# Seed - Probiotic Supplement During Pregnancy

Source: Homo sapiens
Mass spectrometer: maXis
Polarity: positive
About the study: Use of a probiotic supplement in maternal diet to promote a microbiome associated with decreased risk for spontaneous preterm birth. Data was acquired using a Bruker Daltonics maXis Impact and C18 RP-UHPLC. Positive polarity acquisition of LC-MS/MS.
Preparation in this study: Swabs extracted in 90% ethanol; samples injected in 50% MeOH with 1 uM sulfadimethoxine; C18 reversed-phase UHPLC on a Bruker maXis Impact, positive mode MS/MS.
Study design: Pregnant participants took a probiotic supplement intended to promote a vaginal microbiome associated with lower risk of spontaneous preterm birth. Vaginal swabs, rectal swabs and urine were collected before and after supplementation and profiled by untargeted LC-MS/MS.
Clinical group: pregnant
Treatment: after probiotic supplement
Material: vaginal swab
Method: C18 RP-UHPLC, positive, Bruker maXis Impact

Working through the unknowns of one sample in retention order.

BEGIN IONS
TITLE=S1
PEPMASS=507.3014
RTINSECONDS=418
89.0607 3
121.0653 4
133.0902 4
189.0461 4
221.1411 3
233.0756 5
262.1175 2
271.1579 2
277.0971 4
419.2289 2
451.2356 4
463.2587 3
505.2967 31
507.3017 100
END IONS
Neutral losses: C4H8 to 451.2356. Small ions: 89.0607 C4H9O2+.

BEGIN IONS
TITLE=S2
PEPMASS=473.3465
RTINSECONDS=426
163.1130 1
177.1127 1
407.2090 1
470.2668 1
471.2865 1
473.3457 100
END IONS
Best ion formula, uncertain: C24H50NaO7+. This scan alone may not settle the call.

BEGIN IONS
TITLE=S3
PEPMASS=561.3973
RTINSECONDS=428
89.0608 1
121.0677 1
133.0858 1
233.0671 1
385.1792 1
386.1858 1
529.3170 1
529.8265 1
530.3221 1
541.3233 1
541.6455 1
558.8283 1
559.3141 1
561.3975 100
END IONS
Best ion formula, uncertain: C28H58NaO9+.

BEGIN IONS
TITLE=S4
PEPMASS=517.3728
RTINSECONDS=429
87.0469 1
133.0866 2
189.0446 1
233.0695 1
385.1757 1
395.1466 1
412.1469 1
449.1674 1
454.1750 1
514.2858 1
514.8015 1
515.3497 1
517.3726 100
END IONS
Best ion formula, uncertain: C26H54NaO8+. This scan alone may not settle the call.

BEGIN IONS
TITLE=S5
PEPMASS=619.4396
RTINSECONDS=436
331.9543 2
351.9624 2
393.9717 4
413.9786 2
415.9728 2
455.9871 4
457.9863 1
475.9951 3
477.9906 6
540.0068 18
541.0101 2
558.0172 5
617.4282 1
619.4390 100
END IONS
Composition C31H64NaO10+; not identified further. Another ion of the same compound would help confirm this.

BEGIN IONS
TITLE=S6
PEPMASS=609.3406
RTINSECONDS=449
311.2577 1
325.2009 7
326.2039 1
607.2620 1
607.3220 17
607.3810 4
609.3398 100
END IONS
Best ion formula, uncertain: C34H50NaO8+.

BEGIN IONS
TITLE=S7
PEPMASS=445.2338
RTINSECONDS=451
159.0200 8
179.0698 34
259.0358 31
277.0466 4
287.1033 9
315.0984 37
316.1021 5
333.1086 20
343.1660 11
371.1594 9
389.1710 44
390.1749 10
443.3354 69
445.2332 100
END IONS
Best ion formula, uncertain: C20H39NaO7P+. Estimated probability 0.90.
Peak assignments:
- 445.2332 C20H39NaO7P+ (precursor)
- 389.1710 C16H31NaO7P+ (loss of C4H8)
- 371.1594 C16H29NaO6P+ (loss of C4H10O)
- 333.1086 C12H23NaO7P+
- 315.0984 C12H21NaO6P+
- 287.1033 C11H21NaO5P+
- 277.0466 C8H15NaO7P+
- 259.0358 C8H13NaO6P+

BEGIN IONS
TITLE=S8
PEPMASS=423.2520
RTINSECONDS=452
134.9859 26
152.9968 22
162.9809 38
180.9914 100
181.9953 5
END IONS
[M+H]+ of C20H39O7P; best candidate, uncertain: dibutyl 2-dibutoxyphosphorylbutanedioate, CCCCOC(=O)CC(C(=O)OCCCC)P(=O)(OCCCC)OCCCC. Estimated probability 0.64.
Possible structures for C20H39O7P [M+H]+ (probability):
- 0.64 dibutyl 2-dibutoxyphosphorylbutanedioate, CCCCOC(=O)CC(C(=O)OCCCC)P(=O)(OCCCC)OCCCC
- 0.36 none of these
Peak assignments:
- 180.9914 C4H6O6P+
- 162.9809 C4H4O5P+
- 152.9968 C3H6O5P+
- 134.9859 C3H4O4P+

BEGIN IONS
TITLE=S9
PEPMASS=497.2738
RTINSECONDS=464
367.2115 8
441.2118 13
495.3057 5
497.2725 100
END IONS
[M+Na]+ of C28H42O4S; best candidate, uncertain: Lunacalcipol, C=C1C(=CC=C2CCCC3(C)C(C(C)CC=CS(=O)(=O)C(C)(C)C)=CCC23)CC(O)CC1O. This scan alone may not settle the call. Estimated probability 0.54.
Possible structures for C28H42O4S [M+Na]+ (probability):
- 0.54 Lunacalcipol, C=C1C(=CC=C2CCCC3(C)C(C(C)CC=CS(=O)(=O)C(C)(C)C)=CCC23)CC(O)CC1O
- 0.46 none of these
Peak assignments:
- 497.2725 C28H42NaO4S+ (precursor)
- 441.2118 C24H34NaO4S+ (loss of C4H8)

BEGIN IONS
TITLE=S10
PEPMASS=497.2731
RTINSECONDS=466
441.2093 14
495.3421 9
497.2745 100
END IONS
[M+Na]+ of C28H42O4S; best candidate, uncertain: Lunacalcipol, C=C1C(=CC=C2CCCC3(C)C(C(C)CC=CS(=O)(=O)C(C)(C)C)=CCC23)CC(O)CC1O. This scan alone may not settle the call. Estimated probability 0.54.
Possible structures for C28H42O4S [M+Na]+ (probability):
- 0.54 Lunacalcipol, C=C1C(=CC=C2CCCC3(C)C(C(C)CC=CS(=O)(=O)C(C)(C)C)=CCC23)CC(O)CC1O
- 0.46 none of these
Peak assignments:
- 497.2745 C28H42NaO4S+ (precursor)
- 441.2093 C24H34NaO4S+ (loss of C4H8)

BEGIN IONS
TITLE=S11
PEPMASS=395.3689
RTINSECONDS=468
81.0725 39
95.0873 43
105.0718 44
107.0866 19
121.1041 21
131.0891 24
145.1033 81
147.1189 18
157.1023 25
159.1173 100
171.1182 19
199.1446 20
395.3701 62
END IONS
Best ion formula, uncertain: C29H47+. Estimated probability 0.58.
Peak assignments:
- 395.3701 C29H47+ (precursor)
- 171.1182 C13H15+
- 159.1173 C12H15+
- 157.1023 C12H13+
- 147.1189 C11H15+
- 107.0866 C8H11+
- 105.0718 C8H9+
- 95.0873 C7H11+

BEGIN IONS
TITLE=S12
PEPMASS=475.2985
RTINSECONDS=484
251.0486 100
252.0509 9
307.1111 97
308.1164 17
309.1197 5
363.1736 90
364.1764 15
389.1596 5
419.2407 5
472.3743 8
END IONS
C28H44O4P+; most likely C28H43O4P as [M+H]+. No structure assigned. Estimated probability 0.90.
Possible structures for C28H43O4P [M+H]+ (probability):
- 0.30 bis(2,4-ditert-butylphenyl) hydrogen phosphate, CC(C)(C)c1ccc(OP(=O)(O)Oc2ccc(C(C)(C)C)cc2C(C)(C)C)c(C(C)(C)C)c1
- 0.07 bis(2,6-ditert-butylphenyl) hydrogen phosphate, CC(C)(C)c1cccc(C(C)(C)C)c1OP(=O)(O)Oc1c(C(C)(C)C)cccc1C(C)(C)C
- 0.04 CC(C)(C)CC(C)(C)c1ccc(OP(=O)(O)Oc2ccc(C(C)(C)CC(C)(C)C)cc2)cc1
- 0.03 bis(3,5-ditert-butylphenyl) hydrogen phosphate, CC(C)(C)c1cc(OP(=O)(O)Oc2cc(C(C)(C)C)cc(C(C)(C)C)c2)cc(C(C)(C)C)c1
- 0.56 none of these
Peak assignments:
- 363.1736 C20H28O4P+
- 307.1111 C16H20O4P+

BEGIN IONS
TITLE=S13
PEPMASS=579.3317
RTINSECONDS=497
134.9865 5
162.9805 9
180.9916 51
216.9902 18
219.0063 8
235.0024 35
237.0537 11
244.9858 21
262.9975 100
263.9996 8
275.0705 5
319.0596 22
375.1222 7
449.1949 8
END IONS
Best ion formula, uncertain: C28H52O10P+. This scan alone may not settle the call.

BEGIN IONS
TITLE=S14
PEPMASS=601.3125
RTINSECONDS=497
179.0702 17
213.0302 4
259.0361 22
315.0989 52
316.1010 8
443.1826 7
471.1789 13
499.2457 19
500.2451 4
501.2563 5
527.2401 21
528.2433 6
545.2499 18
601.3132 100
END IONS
C28H51NaO10P+; most likely C28H51O10P as [M+Na]+. No structure assigned. This scan alone may not settle the call. Estimated probability 0.79.
Peak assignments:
- 601.3132 C28H51NaO10P+ (precursor)
- 545.2499 C24H43NaO10P+ (loss of C4H8)
- 527.2401 C24H41NaO9P+ (loss of C4H10O)
- 471.1789 C20H33NaO9P+
- 443.1826 C19H33NaO8P+

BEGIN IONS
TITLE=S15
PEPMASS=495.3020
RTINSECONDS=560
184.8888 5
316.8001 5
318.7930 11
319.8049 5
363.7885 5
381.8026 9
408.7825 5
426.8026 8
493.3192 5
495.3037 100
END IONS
Composition C29H45NaO3P+; not identified further. Another ion of the same compound would help confirm this.
